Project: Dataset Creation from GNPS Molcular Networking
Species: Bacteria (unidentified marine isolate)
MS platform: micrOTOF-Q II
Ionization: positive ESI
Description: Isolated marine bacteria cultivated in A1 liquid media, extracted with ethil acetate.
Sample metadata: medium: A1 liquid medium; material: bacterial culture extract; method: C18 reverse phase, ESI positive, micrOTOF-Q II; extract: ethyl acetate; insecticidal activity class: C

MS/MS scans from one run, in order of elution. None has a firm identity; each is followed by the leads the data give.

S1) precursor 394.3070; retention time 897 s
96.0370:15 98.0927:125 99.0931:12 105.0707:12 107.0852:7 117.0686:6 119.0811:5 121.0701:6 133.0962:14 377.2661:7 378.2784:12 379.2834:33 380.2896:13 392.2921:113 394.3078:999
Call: C27H40NO+; most likely C27H39NO as [M+H]+. No structure assigned.

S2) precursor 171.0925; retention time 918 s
91.0484:85 102.0471:323 103.0556:999[C8H7+] 103.9049:48 103.9815:36 104.0498:894[C7H6N+] 104.9757:40 111.0493:101 114.0322:71 115.0589:194 116.0405:165 117.0631:271 118.0138:91 128.0457:83 130.0692:198 143.0735:91 171.0894:719[precursor]
Call: C11H11N2+; most likely C11H10N2 as [M+H]+. No structure assigned. This scan alone may not settle the call. Confidence 0.85.

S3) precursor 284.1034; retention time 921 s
95.0788:38 103.0583:41 105.0637:45 107.0820:38 108.0583:32 109.0975:36 113.0380:65[C9H5+] 114.0316:65 130.0645:33[C9H8N+] 131.0897:26 140.0502:812[C10H6N+] 141.0510:136 166.0823:34 167.0637:127 168.0599:72 179.0620:26 185.0772:43 208.0821:35 238.0918:140 239.0823:34[C14H11N2O2+] 239.1527:29 266.1328:34 266.2005:30 271.2730:28 282.1233:26 284.1013:999[precursor]
Call: [M+H]+ of C15H13N3O3; best candidate, uncertain: 2-(9H-pyrido[3,4-b]indole-3-carbonylamino)propanoic acid, CC(NC(=O)c1cc2c(cn1)[nH]c1ccccc12)C(=O)O. This scan alone may not settle the call. Confidence 0.57.
Chance of each structure for C15H13N3O3 [M+H]+: 2-(9H-pyrido[3,4-b]indole-3-carbonylamino)propanoic acid, CC(NC(=O)c1cc2c(cn1)[nH]c1ccccc12)C(=O)O, p=0.57; CC(NC(=O)c1nccc2c1[nH]c1ccccc12)C(=O)O (in silico), p=0.04; something else, p=0.39

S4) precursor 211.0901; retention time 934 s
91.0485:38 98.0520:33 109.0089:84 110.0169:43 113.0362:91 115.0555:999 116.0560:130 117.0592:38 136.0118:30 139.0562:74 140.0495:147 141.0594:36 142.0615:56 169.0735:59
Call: Formula candidates: C10H15N2OS+ (score 0.16, explains 51%). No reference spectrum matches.

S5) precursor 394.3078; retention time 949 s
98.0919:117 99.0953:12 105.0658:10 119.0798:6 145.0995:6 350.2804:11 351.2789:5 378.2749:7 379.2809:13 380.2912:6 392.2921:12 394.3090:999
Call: C27H40NO+; most likely C27H39NO as [M+H]+. No structure assigned.

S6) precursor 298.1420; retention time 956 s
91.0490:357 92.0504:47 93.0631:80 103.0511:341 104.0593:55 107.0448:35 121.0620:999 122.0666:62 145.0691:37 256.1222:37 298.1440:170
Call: The ion is C18H20NO3+. This scan alone may not settle the call. Much of the strong signal is not assigned to this ion.

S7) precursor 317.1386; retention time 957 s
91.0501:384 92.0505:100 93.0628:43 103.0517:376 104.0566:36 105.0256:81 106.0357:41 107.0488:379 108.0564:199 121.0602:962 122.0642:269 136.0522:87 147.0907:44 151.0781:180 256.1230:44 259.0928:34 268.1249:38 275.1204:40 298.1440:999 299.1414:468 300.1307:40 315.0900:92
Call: Tentative composition C18H21O5+. Much of the strong signal is not assigned to this ion.

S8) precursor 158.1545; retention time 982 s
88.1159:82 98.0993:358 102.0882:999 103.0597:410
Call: Tentative composition C9H20NO+. Much of the strong signal is not assigned to this ion.

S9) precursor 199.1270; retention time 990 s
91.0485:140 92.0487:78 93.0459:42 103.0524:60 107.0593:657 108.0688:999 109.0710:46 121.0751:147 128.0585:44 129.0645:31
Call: Formula candidates: C10H19N2S+ (score 0.63, explains 60%). Top candidate: [M+H]+ of C10H18N2S. Assuming C10H19N2S+: fragments: 121.0751 C7H9N2+, 107.0593 C6H7N2+, 103.0524 C8H7+, 92.0487 C6H6N+. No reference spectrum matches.

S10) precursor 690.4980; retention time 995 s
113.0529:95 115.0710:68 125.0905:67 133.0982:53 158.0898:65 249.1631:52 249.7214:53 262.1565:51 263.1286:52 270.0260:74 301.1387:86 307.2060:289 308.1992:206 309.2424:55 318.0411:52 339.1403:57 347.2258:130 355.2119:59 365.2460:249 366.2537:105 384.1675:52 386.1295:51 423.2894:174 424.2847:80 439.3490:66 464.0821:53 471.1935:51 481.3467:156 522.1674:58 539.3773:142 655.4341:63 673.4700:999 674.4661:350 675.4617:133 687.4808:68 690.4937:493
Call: Precursor loses NH3 to 673.4700. Formula candidates: C32H74N3O8P2+ (score 0.19, explains 90%). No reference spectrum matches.

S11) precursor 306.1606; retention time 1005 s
91.0501:45 103.0508:39 115.0500:32 118.0587:35 258.1025:222[C17H12N3+] 259.1050:114 260.1126:40 271.1573:33 272.1139:57[C18H14N3+] 273.1274:150 274.1313:999[C18H16N3+] 275.1342:185 306.1590:687[precursor]
Call: C19H20N3O+; most likely C19H19N3O as [M+H]+. No structure assigned. Confidence 0.77.

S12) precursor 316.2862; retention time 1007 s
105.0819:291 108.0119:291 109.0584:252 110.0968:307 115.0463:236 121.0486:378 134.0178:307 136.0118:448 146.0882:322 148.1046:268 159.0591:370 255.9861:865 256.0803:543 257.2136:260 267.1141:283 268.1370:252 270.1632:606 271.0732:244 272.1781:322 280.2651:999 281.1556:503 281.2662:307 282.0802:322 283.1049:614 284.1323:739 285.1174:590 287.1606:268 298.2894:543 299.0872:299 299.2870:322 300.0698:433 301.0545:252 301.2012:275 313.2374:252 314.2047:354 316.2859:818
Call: Precursor loses 2 H2O to 280.2651, C3H9N to 257.2136. Fragments with one fitting formula: 110.0968 C7H12N+. Formula: undetermined. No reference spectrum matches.

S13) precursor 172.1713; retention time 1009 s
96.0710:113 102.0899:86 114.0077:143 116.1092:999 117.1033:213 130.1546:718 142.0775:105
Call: The ion is C10H22NO+. This scan alone may not settle the call. Much of the strong signal is not assigned to this ion.

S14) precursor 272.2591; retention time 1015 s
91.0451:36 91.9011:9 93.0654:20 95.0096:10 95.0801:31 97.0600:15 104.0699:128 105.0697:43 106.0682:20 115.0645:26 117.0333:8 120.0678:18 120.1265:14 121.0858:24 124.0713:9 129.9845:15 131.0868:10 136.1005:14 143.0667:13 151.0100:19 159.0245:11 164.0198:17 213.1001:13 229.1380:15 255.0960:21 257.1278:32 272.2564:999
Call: Tentative composition C16H34NO2+.

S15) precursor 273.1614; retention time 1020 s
94.0633:10[C6H8N+] 103.0530:11[C8H7+] 104.0706:16[C4H10NO2+] 105.0654:6 107.0569:58 108.0669:21 109.0860:7 115.0562:9 116.0564:7 117.0664:11[C4H9N2O2+] 119.0557:6 120.0630:17 121.0738:21[C7H9N2+] 122.0832:40 125.0645:11 128.0592:8 133.0733:13 134.0780:8 135.0897:162[C8H11N2+] 136.0975:27 137.0982:6 141.0620:6 144.0772:8 145.0710:8 170.0883:7 171.0911:10[C11H11N2+] 172.0929:13 183.0916:6 184.0915:6 185.1032:10 200.0994:11 243.1036:9 257.1292:61[C15H17N2O2+] 258.1350:83 259.1376:14 273.1592:999[precursor]
Call: Tentative composition C16H21N2O2+. Confidence 0.58.

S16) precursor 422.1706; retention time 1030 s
91.0546:34[C7H7+] 99.0448:51[C5H7O2+] 105.0643:61[C3H9N2O2+] 107.0727:31 110.0563:50 131.0655:38 137.0442:55[C4H9O5+] 245.0833:34 263.0816:473 264.0804:77 265.0787:36[C12H13N2O5+] 271.2151:34 277.2133:34 281.0878:212[C16H13N2O3+] 291.0894:148[C21H11N2+] 291.1771:69 292.0858:96 305.0960:34 306.1139:35 308.6664:46 309.0887:785 310.0919:160 318.2369:35 329.1486:32[C18H21N2O4+] 373.1432:33 375.1660:58 376.1570:107 377.1663:50 389.2517:41 390.2682:36 402.2154:36 404.1614:101[C23H22N3O4+] 405.1413:42[C23H21N2O5+] 414.2816:38 420.2221:61 422.1702:999[precursor]
Call: Tentative composition C23H24N3O5+. Confidence 0.70.
